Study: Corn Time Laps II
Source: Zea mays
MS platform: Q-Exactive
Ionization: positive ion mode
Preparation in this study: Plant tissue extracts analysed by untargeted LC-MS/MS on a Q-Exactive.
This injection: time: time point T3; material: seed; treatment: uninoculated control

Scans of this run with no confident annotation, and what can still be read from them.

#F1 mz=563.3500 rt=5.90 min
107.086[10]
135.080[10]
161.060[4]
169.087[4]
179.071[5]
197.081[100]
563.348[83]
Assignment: Formula candidates: C32H52O6P+ (score 0.35, explains 94%). Fragments with one fitting formula: 107.086 C8H11+.

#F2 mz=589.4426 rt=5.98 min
81.070[2] = C6H9+
95.086[2] = C7H11+
109.102[2] = C8H13+
195.098[3] = C9H16NaO3+
235.131[7] = C12H20NaO3+
330.939[2]
333.203[26] = C18H30NaO4+
335.220[12]
567.483[2]
589.445[100] = precursor
Assignment: Likely formula C34H62O6 ([M+Na]+, ion C34H62NaO6+).

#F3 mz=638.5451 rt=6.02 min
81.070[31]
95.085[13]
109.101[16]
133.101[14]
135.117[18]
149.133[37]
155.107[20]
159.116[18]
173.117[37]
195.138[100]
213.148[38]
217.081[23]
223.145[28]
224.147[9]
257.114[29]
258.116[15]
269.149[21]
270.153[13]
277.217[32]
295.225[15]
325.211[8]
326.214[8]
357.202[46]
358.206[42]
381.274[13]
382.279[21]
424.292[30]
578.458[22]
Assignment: Fragments with one fitting formula: 159.116 C12H15+, 149.133 C11H17+, 135.117 C10H15+, 133.101 C10H13+, 109.101 C8H13+, 95.085 C7H11+, 81.070 C6H9+.

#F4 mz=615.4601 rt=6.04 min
195.099[46] = C9H16NaO3+
235.131[18] = C12H20NaO3+
303.229[5] = C18H32NaO2+
335.219[96] = C18H32NaO4+
615.461[100] = precursor
Assignment: Best ion formula, uncertain: C36H64NaO6+.

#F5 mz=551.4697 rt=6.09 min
79.054[8] = C6H7+
81.070[53] = C6H9+
83.086[23] = C6H11+
85.101[16] = C6H13+
91.054[6] = C7H7+
93.070[30] = C7H9+
95.086[42] = C7H11+
105.070[7] = C8H9+
107.085[16] = C8H11+
109.101[31] = C8H13+
111.080[20] = C7H11O+
119.086[16] = C9H11+
121.101[19] = C9H13+
123.117[8] = C9H15+
133.101[20] = C10H13+
135.117[14] = C10H15+
147.117[17] = C11H15+
149.133[20] = C11H17+
161.132[6] = C12H17+
163.111[6] = C11H15O+
175.148[7] = C13H19+
177.128[34] = C12H17O+
239.237[13] = C16H31O+
241.195[7] = C18H25+
259.206[7] = C18H27O+
277.216[100] = C18H29O2+
295.226[25] = C18H31O3+
447.347[8]
Assignment: Best ion formula, uncertain: C34H63O5+.

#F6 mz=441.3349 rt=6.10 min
81.070[39] = C6H9+
93.070[4] = C7H9+
95.085[21] = C7H11+
107.085[5] = C8H11+
109.101[16] = C8H13+
119.085[4]
121.102[11] = C9H13+
123.116[5] = C9H15+
133.102[4]
135.117[5] = C10H15+
139.075[3]
141.981[3]
163.076[5] = C10H11O2+
165.091[100] = C10H13O2+
181.086[7] = C10H13O3+
203.181[4] = C15H23+
205.122[18] = C13H17O2+
206.823[3]
219.139[4] = C14H19O2+
231.139[5] = C15H19O2+
352.268[3]
401.786[3]
441.336[5] = precursor
Assignment: Likely formula C29H44O3 ([M+H]+, ion C29H45O3+). Likely class: Prenol lipids.
Ranked candidates for C29H44O3 [M+H]+: Vatiquinone, CC(C)=CCCC(C)=CCCC(C)=CCCC(C)(O)CCC1=C(C)C(=O)C(C)=C(C)C1=O (41%); 13'-hydroxy-alpha-tocotrienol, CC(=CCCC(C)=CCCC(C)=CCCC1(C)CCc2c(C)c(O)c(C)c(C)c2O1)CO (13%); CC(C)=CCCC(C)=CCCC(C)=CCCC1(C)CCc2c(CO)c(O)c(C)c(C)c2O1 (6%); something else (40%)

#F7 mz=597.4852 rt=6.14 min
107.049[6] = C7H7O+
150.091[5] = C9H12NO+
163.112[13] = C11H15O+
165.128[8] = C11H17O+
168.102[4]
190.123[22] = C12H16NO+
192.138[40] = C12H18NO+
218.118[11] = C13H16NO2+
236.128[17] = C13H18NO3+
264.123[100] = C14H18NO4+
282.133[62] = C14H20NO5+
338.197[14]
Assignment: Best ion formula, uncertain: C34H65N2O6+. This ion alone may not settle the call.

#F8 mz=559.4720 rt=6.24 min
81.070[100] = C6H9+
83.086[5] = C6H11+
93.070[11] = C7H9+
95.085[97] = C7H11+
107.086[10] = C8H11+
109.101[46] = C8H13+
114.027[5]
116.030[5]
119.085[8] = C9H11+
121.101[9] = C9H13+
123.117[26] = C9H15+
133.101[6] = C10H13+
137.132[20] = C10H17+
147.117[6] = C11H15+
149.132[8] = C11H17+
159.117[7] = C12H15+
163.147[6]
172.790[7]
191.144[6] = C13H19O+
279.230[23] = C18H31O2+
Assignment: The ion is C36H63O4+. Likely class: Fatty Acyls. This scan alone may not settle the call.

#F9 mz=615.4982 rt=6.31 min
81.070[13] = C6H9+
85.917[5]
91.054[6] = C7H7+
93.070[9] = C7H9+
95.085[23] = C7H11+
105.070[5] = C8H9+
107.086[7] = C8H11+
109.101[8] = C8H13+
121.101[6] = C9H13+
135.117[7] = C10H15+
147.116[6] = C11H15+
159.118[7] = C12H15+
212.038[6]
523.453[8] = C36H59O2+
563.565[6]
594.185[7]
615.496[100] = precursor
Assignment: Best ion formula, uncertain: C39H67O5+.

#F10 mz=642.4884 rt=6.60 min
121.065[6] = C8H9O+
137.060[6] = C8H9O2+
147.044[7] = C9H7O2+
165.055[20] = C9H9O3+
183.066[7] = C9H11O4+
193.049[14] = C10H9O4+
211.040[3]
211.060[100] = C10H11O5+
229.071[7] = C10H13O6+
Assignment: Tentatively 4,6-bis(tridecoxycarbonyl)cyclohexane-1,3-dicarboxylic acid, CCCCCCCCCCCCCOC(=O)C1CC(C(=O)OCCCCCCCCCCCCC)C(C(=O)O)CC1C(=O)O or a related isomer (C36H64O8, [M+NH4]+).

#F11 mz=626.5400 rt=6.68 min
79.054[8] = C6H7+
81.070[39] = C6H9+
83.086[7] = C6H11+
91.054[4]
93.070[25] = C7H9+
95.086[12] = C7H11+
97.065[6] = C6H9O+
99.080[3]
105.070[4]
107.086[13] = C8H11+
109.101[15] = C8H13+
111.081[13] = C7H11O+
117.070[6] = C9H9+
121.101[9] = C9H13+
131.086[6] = C10H11+
133.101[16] = C10H13+
135.117[22] = C10H15+
149.133[59] = C11H17+
155.106[9] = C9H15O2+
159.117[32] = C12H15+
173.117[20] = C9H17O3+
177.127[26] = C12H17O+
187.133[12] = C10H19O3+
195.138[100] = C12H19O2+
213.148[20] = C12H21O3+
227.165[43] = C13H23O3+
277.216[38] = C18H29O2+
309.241[13] = C19H33O3+
Assignment: Likely formula C37H68O6 ([M+NH4]+, ion C37H72NO6+).

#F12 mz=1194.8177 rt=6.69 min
83.049[8] = C5H7O+
107.049[19] = C7H7O+ hydroxybenzyl
149.060[11] = C9H9O2+
163.112[38] = C11H15O+
203.143[5] = C14H19O+
205.122[11] = C13H17O2+
219.175[100] = C15H23O+
415.175[10] = C23H27O7+
471.238[4] = C27H35O7+
563.228[68]
619.290[33]
675.353[28] = C40H51O9+
711.280[3]
729.291[21] = C41H45O12+
731.416[29] = C44H59O9+
785.354[8] = C45H53O12+
787.479[7] = C48H67O9+
843.542[5] = C52H75O9+
899.605[4]
Assignment: [M+NH4]+ of C73H108O12, probably Antioxidant 1010, CC(C)(C)c1cc(CCC(=O)OCC(COC(=O)CCc2cc(C(C)(C)C)c(O)c(C(C)(C)C)c2)(COC(=O)CCc2cc(C(C)(C)C)c(O)c(C(C)(C)C)c2)COC(=O)CCc2cc(C(C)(C)C)c(O)c(C(C)(C)C)c2)cc(C(C)(C)C)c1O.
Ranked candidates for C73H108O12 [M+NH4]+: Antioxidant 1010, CC(C)(C)c1cc(CCC(=O)OCC(COC(=O)CCc2cc(C(C)(C)C)c(O)c(C(C)(C)C)c2)(COC(=O)CCc2cc(C(C)(C)C)c(O)c(C(C)(C)C)c2)COC(=O)CCc2cc(C(C)(C)C)c(O)c(C(C)(C)C)c2)cc(C(C)(C)C)c1O (85%); something else (15%)

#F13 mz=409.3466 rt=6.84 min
81.070[17] = C6H9+
83.086[100] = C6H11+
95.086[6] = C7H11+
97.101[13] = C7H13+
109.101[5] = C8H13+
116.053[7]
121.065[31] = C8H9O+
135.117[6] = C10H15+
172.115[7]
Assignment: Tentatively CCC(C=CC(C)C1CCC2C3CCC4=CC(=O)C=CC4(C)C3CCC12C)C(C)C (C29H44O, [M+H]+). Likely class: Steroids and steroid derivatives.
Ranked candidates for C29H44O [M+H]+: CCC(C=CC(C)C1CCC2C3CCC4=CC(=O)C=CC4(C)C3CCC12C)C(C)C (53%); CCC(C=CC(C)C1CCC2C3CCC4=CC=CC(=O)C4(C)C3CCC12C)C(C)C (7%); CCC(C=CC(C)C1CCC2C3CC(=O)C4=CC=CCC4(C)C3CCC12C)C(C)C (4%); something else (36%)

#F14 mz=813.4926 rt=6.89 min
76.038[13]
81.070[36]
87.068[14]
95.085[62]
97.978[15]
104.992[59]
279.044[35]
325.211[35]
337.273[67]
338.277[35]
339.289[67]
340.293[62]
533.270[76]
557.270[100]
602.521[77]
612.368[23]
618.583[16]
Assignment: Fragments with one fitting formula: 95.085 C7H11+, 81.070 C6H9+.

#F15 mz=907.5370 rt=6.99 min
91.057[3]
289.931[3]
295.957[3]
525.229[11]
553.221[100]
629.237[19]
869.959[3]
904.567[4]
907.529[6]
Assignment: Best ion formula, uncertain: C55H72N4NaO6+.
Ranked candidates for C55H72N4O6 [M+Na]+: Pheophytin-b, C=Cc1c(C)c2cc3nc(c4c5[nH]c(cc6nc(cc1[nH]2)C(C=O)=C6CC)c(C)c5C(=O)C4C(=O)OC)C(CCC(=O)OCC=C(C)CCCC(C)CCCC(C)CCCC(C)C)C3C (30%); something else (70%)

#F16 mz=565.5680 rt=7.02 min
281.295[33] = C18H37N2+
282.279[100] = C18H36NO+
299.305[19] = C18H39N2O+
309.326[29] = C20H41N2+
310.310[98] = C20H40NO+
327.337[19] = C20H43N2O+
565.567[13] = precursor
Assignment: Likely N-[2-(hexadecanoylamino)ethyl]octadecanamide, CCCCCCCCCCCCCCCCCC(=O)NCCNC(=O)CCCCCCCCCCCCCCC or a close isomer (C36H72N2O2, [M+H]+). Likely class: Fatty Acyls.
Ranked candidates for C36H72N2O2 [M+H]+: N-[2-(hexadecanoylamino)ethyl]octadecanamide, CCCCCCCCCCCCCCCCCC(=O)NCCNC(=O)CCCCCCCCCCCCCCC (73%); something else (27%)

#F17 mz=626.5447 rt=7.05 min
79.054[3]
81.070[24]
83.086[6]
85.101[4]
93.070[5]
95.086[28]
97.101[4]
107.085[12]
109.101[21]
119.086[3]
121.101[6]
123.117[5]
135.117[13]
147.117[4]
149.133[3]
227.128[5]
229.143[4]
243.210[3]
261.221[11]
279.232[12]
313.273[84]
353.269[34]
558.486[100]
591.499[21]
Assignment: Fragments with one fitting formula: 135.117 C10H15+, 121.101 C9H13+, 109.101 C8H13+, 107.085 C8H11+, 95.086 C7H11+, 93.070 C7H9+, 83.086 C6H11+, 81.070 C6H9+.

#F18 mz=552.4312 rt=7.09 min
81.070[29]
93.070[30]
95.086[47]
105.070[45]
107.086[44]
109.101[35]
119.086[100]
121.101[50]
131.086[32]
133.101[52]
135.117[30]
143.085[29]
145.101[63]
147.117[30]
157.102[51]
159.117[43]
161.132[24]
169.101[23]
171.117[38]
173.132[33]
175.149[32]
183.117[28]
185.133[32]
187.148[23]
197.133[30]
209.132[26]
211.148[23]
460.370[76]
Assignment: Fragments with one fitting formula: 173.132 C13H17+, 171.117 C13H15+, 169.101 C13H13+, 161.132 C12H17+, 159.117 C12H15+, 157.102 C12H13+, 147.117 C11H15+, 145.101 C11H13+, 143.085 C11H11+, 135.117 C10H15+, 133.101 C10H13+, 131.086 C10H11+, 121.101 C9H13+, 119.086 C9H11+, 109.101 C8H13+, 107.086 C8H11+, 105.070 C8H9+, 95.086 C7H11+, 93.070 C7H9+, 81.070 C6H9+.

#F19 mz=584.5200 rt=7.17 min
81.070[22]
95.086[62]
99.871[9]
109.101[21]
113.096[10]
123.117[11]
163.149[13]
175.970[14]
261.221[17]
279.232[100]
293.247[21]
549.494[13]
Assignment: Formula candidates: C35H70NO5+ (score 0.27, explains 75%). Fragments with one fitting formula: 123.117 C9H15+, 109.101 C8H13+, 95.086 C7H11+, 81.070 C6H9+.
